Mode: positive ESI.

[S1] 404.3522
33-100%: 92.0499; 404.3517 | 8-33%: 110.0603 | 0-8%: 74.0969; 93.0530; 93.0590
[M+H]+ of C26H45NO2; a weak lead is pyridin-3-ylmethyl icosanoate, CCCCCCCCCCCCCCCCCCCC(=O)OCc1cccnc1 or something close to it. Class: Pyridines and derivatives. Confidence 0.51. RT = 12.6 min.
Structure candidates for C26H45NO2 [M+H]+, most likely first: pyridin-3-ylmethyl icosanoate, CCCCCCCCCCCCCCCCCCCC(=O)OCc1cccnc1, p=28%; not listed, p=72%
Annotated peaks: 404.3517 C26H46NO2+ (precursor); 110.0603 C6H8NO+; 92.0499 C6H6N+; 74.0969 C4H12N+

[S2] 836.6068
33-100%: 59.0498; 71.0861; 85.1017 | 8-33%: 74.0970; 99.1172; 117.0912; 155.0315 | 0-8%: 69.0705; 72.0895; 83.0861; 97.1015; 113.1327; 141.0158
By mass alone: 117.0912 C6H13O2+, 113.1327 C8H17+, 99.1172 C7H15+, 85.1017 C6H13+. Formula: undetermined. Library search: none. RT = 12.6 min

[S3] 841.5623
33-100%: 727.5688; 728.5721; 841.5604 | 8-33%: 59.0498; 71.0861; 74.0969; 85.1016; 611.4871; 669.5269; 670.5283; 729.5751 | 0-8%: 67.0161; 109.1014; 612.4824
By mass alone: 109.1014 C8H13+, 85.1016 C6H13+, 74.0969 C4H12N+, 71.0861 C5H11+. Formula: undetermined. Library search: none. RT = 12.6 min

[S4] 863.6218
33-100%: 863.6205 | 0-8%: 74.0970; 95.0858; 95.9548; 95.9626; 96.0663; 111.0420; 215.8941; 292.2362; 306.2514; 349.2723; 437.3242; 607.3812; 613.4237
Ion formula C48H88NaO11+; adduct and structure open. Another ion of the same compound would help confirm this. RT = 12.6 min

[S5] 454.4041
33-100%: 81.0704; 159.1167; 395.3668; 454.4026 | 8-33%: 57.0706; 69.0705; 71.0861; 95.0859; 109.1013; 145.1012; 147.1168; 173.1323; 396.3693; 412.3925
Formula candidates: C31H52NO+, score 0.85. If right, neutral C31H51NO, [M+H]+. Under C31H52NO+: fragment formulas: 395.3668 C29H47+, 109.1013 C8H13+, 95.0859 C7H11+, 81.0704 C6H9+, 71.0861 C5H11+, 69.0705 C5H9+, 57.0706 C4H9+. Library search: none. RT = 12.6 min

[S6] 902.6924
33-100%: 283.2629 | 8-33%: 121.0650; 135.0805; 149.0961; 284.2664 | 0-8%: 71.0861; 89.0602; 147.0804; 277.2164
[M+NH4]+ of C50H92O12; a weak lead is CCCCCCCCCCCCCCCC(=O)OCCOCCOCCOCCOCCOCCOCCOCCOCCOCCOc1ccc(CCCCCCCC)cc1 or something close to it. Confidence 0.65. RT = 12.6 min.
Structure candidates for C50H92O12 [M+NH4]+, most likely first: CCCCCCCCCCCCCCCC(=O)OCCOCCOCCOCCOCCOCCOCCOCCOCCOCCOc1ccc(CCCCCCCC)cc1, p=65%; not listed, p=35%
Annotated peaks: 283.2629 C18H35O2+; 277.2164 C18H29O2+; 149.0961 C10H13O+; 147.0804 C10H11O+; 135.0805 C9H11O+; 121.0650 C8H9O+; 71.0861 C5H11+

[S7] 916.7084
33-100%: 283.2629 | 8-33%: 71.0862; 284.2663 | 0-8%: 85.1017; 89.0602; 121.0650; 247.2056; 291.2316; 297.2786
By mass alone: 89.0602 C4H9O2+, 85.1017 C6H13+. Formula: undetermined. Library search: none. RT = 12.6 min

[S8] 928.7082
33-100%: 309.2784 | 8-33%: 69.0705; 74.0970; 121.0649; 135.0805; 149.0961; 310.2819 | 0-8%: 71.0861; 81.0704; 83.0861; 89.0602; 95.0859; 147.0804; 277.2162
Ion formula probably C52H98NO12+. Another ion of the same compound would help confirm this. Confidence 0.78. RT = 12.6 min.
Annotated peaks: 309.2784 C20H37O2+; 277.2162 C18H29O2+; 149.0961 C10H13O+; 147.0804 C10H11O+; 135.0805 C9H11O+; 121.0649 C8H9O+; 95.0859 C7H11+; 83.0861 C6H11+; 81.0704 C6H9+; 74.0970 C4H12N+; 71.0861 C5H11+; 69.0705 C5H9+

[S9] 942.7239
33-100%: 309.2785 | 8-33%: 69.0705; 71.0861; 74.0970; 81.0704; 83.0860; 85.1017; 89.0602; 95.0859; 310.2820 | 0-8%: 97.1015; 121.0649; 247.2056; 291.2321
By mass alone: 121.0649 C8H9O+, 97.1015 C7H13+, 95.0859 C7H11+, 89.0602 C4H9O2+, 85.1017 C6H13+, 83.0860 C6H11+, 81.0704 C6H9+. Formula: undetermined. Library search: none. RT = 12.6 min

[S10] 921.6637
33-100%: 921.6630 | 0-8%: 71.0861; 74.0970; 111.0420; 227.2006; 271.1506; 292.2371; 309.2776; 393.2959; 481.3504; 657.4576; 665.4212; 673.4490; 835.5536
By mass alone: 74.0970 C4H12N+. Formula: undetermined. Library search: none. RT = 12.6 min

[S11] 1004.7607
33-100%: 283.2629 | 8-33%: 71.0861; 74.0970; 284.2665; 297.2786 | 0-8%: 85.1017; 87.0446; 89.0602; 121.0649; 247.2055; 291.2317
By mass alone: 89.0602 C4H9O2+, 85.1017 C6H13+. Formula: undetermined. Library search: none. RT = 12.6 min

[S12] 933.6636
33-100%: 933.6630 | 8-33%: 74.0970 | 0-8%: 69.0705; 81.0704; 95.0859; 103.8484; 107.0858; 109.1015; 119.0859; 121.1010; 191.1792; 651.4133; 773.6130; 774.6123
By mass alone: 119.0859 C9H11+, 109.1015 C8H13+, 107.0858 C8H11+, 95.0859 C7H11+, 81.0704 C6H9+. Formula: undetermined. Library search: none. RT = 12.6 min

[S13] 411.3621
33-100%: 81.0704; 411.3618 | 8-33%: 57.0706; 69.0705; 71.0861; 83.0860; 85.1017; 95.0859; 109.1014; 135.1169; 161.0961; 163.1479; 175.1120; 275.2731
Ion C29H47O+, likely [M+H]+ of C29H46O; structure open. Class: Steroids and steroid derivatives. Confidence 0.71. RT = 12.6 min.
Structure candidates for C29H46O [M+H]+, most likely first: Stigmasta-4,6-dien-3-one, CCC(CCC(C)C1CCC2C3C=CC4=CC(=O)CCC4(C)C3CCC12C)C(C)C, p=28%; Stigmasta-3,5-dien-7-one, CCC(CCC(C)C1CCC2C3C(=O)C=C4C=CCCC4(C)C3CCC12C)C(C)C, p=8%; 2,4-Methylene cholesterol, C=C1CC2(C)C(=CCC3C2CCC2(C)C(C(C)CCCC(C)C)CCC32)C(=C)C1O, p=3%; not listed, p=61%
Annotated peaks: 411.3618 C29H47O+ (precursor); 275.2731 C20H35+; 175.1120 C12H15O+; 163.1479 C12H19+; 161.0961 C11H13O+; 109.1014 C8H13+; 95.0859 C7H11+; 85.1017 C6H13+; 83.0860 C6H11+; 81.0704 C6H9+; 71.0861 C5H11+; 69.0705 C5H9+; 57.0706 C4H9+

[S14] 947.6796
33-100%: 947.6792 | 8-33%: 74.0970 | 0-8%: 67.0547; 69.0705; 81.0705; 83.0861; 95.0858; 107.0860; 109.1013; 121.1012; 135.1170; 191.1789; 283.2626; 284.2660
By mass alone: 109.1013 C8H13+, 107.0860 C8H11+, 95.0858 C7H11+, 83.0861 C6H11+, 74.0970 C4H12N+, 67.0547 C5H7+. Formula: undetermined. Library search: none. RT = 12.6 min

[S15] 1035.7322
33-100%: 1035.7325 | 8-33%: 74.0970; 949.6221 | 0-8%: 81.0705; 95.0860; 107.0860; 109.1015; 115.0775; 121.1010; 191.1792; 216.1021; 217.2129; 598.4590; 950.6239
By mass alone: 109.1015 C8H13+, 107.0860 C8H11+, 95.0860 C7H11+. Formula: undetermined. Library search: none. RT = 12.6 min

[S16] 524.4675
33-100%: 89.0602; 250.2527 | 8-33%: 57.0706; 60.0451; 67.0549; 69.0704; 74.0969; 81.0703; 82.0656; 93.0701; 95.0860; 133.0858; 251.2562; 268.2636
Likely the lipid Cer 32:2;O3 (C32H61NO4, [M+H]+). Confidence 0.78. RT = 12.6 min.
Annotated peaks: 268.2636 C17H34NO+; 250.2527 C17H32N+; 95.0860 C7H11+; 93.0701 C7H9+; 82.0656 C5H8N+; 81.0703 C6H9+; 74.0969 C4H12N+; 69.0704 C5H9+; 67.0549 C5H7+; 60.0451 C2H6NO+; 57.0706 C4H9+

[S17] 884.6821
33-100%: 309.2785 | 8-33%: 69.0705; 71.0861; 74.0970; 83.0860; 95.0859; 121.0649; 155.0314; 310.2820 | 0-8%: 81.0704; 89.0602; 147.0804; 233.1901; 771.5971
Ion C50H94NO11+, likely [M+NH4]+ of C50H90O11; structure open. Confidence 0.78. RT = 12.6 min.
Structure candidates for C50H90O11 [M+NH4]+, most likely first: CCCCCCCCC=CCCCCCCCC(=O)OCCOCCOCCOCCOCCOCCOCCOCCOCCOc1ccc(CCCCCCCC)cc1 (in silico), p=20%; not listed, p=80%
Annotated peaks: 771.5971 C44H83O10+; 309.2785 C20H37O2+; 233.1901 C16H25O+; 147.0804 C10H11O+; 121.0649 C8H9O+; 95.0859 C7H11+; 83.0860 C6H11+; 81.0704 C6H9+; 71.0861 C5H11+; 69.0705 C5H9+

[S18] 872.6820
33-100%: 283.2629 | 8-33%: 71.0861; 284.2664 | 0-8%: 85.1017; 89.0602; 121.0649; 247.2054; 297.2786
[M+NH4]+ of C49H90O11; probably CCCCCCCCCCCCCCCC(=O)OCCOCCOCCOCCOCCOCCOCCOCCOCCOc1ccc(CCCCCCCCC)cc1 or a near isomer. Confidence 0.74. RT = 12.6 min.
Structure candidates for C49H90O11 [M+NH4]+, most likely first: CCCCCCCCCCCCCCCC(=O)OCCOCCOCCOCCOCCOCCOCCOCCOCCOc1ccc(CCCCCCCCC)cc1, p=74%; not listed, p=26%
Annotated peaks: 297.2786 C19H37O2+; 283.2629 C18H35O2+; 247.2054 C17H27O+; 121.0649 C8H9O+; 85.1017 C6H13+; 71.0861 C5H11+

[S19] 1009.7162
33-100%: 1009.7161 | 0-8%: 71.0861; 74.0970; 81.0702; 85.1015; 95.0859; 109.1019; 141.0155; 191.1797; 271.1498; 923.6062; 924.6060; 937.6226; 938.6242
By mass alone: 95.0859 C7H11+, 85.1015 C6H13+, 81.0702 C6H9+. Formula: undetermined. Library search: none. RT = 12.6 min

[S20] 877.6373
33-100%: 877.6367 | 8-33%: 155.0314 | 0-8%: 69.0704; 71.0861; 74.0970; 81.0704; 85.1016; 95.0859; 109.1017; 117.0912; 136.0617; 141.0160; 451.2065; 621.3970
[M+Na]+ of C49H90O11; a weak lead is CCCCCCCCCCCCCCCC(=O)OCCOCCOCCOCCOCCOCCOCCOCCOCCOc1ccc(CCCCCCCCC)cc1 or something close to it. Another ion of the same compound would help confirm this. Confidence 0.70. RT = 12.6 min.
Annotated peaks: 877.6367 C49H90NaO11+ (precursor); 621.3970 C33H58NaO9+; 155.0314 C5H8NaO4+; 141.0160 C4H6NaO4+; 117.0912 C6H13O2+; 109.1017 C8H13+; 95.0859 C7H11+; 85.1016 C6H13+; 81.0704 C6H9+; 71.0861 C5H11+; 69.0704 C5H9+

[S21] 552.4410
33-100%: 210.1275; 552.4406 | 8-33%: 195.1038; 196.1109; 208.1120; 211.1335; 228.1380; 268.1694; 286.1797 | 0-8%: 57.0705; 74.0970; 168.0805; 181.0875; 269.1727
Formula: undetermined. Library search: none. RT = 12.6 min

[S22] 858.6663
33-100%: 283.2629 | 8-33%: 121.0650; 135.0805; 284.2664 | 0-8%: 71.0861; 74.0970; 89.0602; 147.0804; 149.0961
[M+NH4]+ of C48H88O11; probably CCCCCCCCCCCCCCCC(=O)OCCOCCOCCOCCOCCOCCOCCOCCOCCOc1ccc(CCCCCCCC)cc1 or a near isomer. Confidence 0.72. RT = 12.6 min.
Structure candidates for C48H88O11 [M+NH4]+, most likely first: CCCCCCCCCCCCCCCC(=O)OCCOCCOCCOCCOCCOCCOCCOCCOCCOc1ccc(CCCCCCCC)cc1, p=72%; not listed, p=28%
Annotated peaks: 283.2629 C18H35O2+; 149.0961 C10H13O+; 147.0804 C10H11O+; 135.0805 C9H11O+; 121.0650 C8H9O+; 71.0861 C5H11+

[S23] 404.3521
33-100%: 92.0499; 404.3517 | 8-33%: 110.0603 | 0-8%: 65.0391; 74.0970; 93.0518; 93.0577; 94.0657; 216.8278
[M+H]+ of C26H45NO2; a weak lead is pyridin-3-ylmethyl icosanoate, CCCCCCCCCCCCCCCCCCCC(=O)OCc1cccnc1 or something close to it. Class: Pyridines and derivatives. Confidence 0.51. RT = 12.6 min.
Structure candidates for C26H45NO2 [M+H]+, most likely first: pyridin-3-ylmethyl icosanoate, CCCCCCCCCCCCCCCCCCCC(=O)OCc1cccnc1, p=28%; not listed, p=72%
Annotated peaks: 404.3517 C26H46NO2+ (precursor); 110.0603 C6H8NO+; 94.0657 C6H8N+; 92.0499 C6H6N+; 74.0970 C4H12N+; 65.0391 C5H5+

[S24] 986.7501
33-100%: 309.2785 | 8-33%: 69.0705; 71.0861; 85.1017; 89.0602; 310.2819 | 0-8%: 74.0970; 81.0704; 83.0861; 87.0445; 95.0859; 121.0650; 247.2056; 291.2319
Ion formula probably C55H104NO13+. Confidence 0.53. RT = 12.7 min.
Structure candidates for C55H100O13 [M+NH4]+, most likely first: CCCCCCCCC=CCCCCCCCC(=O)OCCOCCOCCOCCOCCOCCOCCOCCOCCOCCOCCOc1ccc(CCCCCCCCC)cc1 (in silico), p=17%; not listed, p=83%
Annotated peaks: 309.2785 C20H37O2+; 291.2319 C19H31O2+; 247.2056 C17H27O+; 121.0650 C8H9O+; 95.0859 C7H11+; 87.0445 C4H7O2+; 85.1017 C6H13+; 83.0861 C6H11+; 81.0704 C6H9+; 71.0861 C5H11+; 69.0705 C5H9+

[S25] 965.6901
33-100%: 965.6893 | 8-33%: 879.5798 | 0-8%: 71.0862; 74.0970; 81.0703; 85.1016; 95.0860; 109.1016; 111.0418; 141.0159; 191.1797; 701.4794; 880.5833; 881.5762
By mass alone: 109.1016 C8H13+, 95.0860 C7H11+, 85.1016 C6H13+, 81.0703 C6H9+. Formula: undetermined. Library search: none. RT = 12.7 min

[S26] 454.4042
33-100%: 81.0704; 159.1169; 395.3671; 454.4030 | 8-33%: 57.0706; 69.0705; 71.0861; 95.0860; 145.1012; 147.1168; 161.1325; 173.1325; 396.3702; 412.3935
Losses from the precursor: C2H2O to 412.3935. Formula candidates: C31H52NO+, score 0.84. If right, neutral C31H51NO, [M+H]+. Under C31H52NO+: peaks explained: 412.3935 C29H50N+, 395.3671 C29H47+, 161.1325 C12H17+, 95.0860 C7H11+, 81.0704 C6H9+, 71.0861 C5H11+, 69.0705 C5H9+, 57.0706 C4H9+. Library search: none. RT = 12.7 min

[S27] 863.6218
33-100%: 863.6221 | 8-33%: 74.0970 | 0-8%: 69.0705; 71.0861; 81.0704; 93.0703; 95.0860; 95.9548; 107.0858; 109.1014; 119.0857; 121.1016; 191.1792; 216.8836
Ion formula C48H88NaO11+; adduct and structure open. Another ion of the same compound would help confirm this. RT = 12.7 min

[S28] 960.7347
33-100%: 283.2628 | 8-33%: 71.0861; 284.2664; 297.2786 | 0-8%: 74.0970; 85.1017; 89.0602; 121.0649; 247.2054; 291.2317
By mass alone: 121.0649 C8H9O+, 89.0602 C4H9O2+, 85.1017 C6H13+. Formula: undetermined. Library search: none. RT = 12.7 min

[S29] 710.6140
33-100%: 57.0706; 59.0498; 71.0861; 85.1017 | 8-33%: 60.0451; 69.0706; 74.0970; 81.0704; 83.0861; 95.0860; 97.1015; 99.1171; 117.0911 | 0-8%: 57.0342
Ion formula probably C39H84NO9+. Confidence 0.59. RT = 12.7 min.
Annotated peaks: 117.0911 C6H13O2+; 99.1171 C7H15+; 97.1015 C7H13+; 95.0860 C7H11+; 85.1017 C6H13+; 83.0861 C6H11+; 81.0704 C6H9+; 71.0861 C5H11+; 69.0706 C5H9+; 59.0498 C3H7O+; 57.0706 C4H9+; 57.0342 C3H5O+

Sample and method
Source given for the study: environmental samples
Instrument: Q Exactive HF
Preparation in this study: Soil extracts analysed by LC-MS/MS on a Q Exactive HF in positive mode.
Method: positive mode LC-MS/MS, Q Exactive HF
Setting: forest
Material: forest soil
Data set: Tuebingen Forest Soil Meta-Metabolome
Keywords: Soil, Meta-Metabolome
